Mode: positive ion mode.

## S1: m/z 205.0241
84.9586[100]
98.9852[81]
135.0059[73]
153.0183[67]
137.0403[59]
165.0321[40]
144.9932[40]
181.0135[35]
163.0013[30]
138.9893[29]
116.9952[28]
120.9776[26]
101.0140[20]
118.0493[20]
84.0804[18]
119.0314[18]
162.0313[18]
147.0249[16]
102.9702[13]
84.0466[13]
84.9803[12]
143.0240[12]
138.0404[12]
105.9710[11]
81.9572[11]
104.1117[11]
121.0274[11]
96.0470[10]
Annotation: No confident formula. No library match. Eluted at 0.3 min.

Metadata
Sample origin: Mus musculus
Mass spectrometer: impact
This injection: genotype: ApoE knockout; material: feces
Dataset: ApoE-Knockout Mice Hypoxia Antibiotics
MassIVE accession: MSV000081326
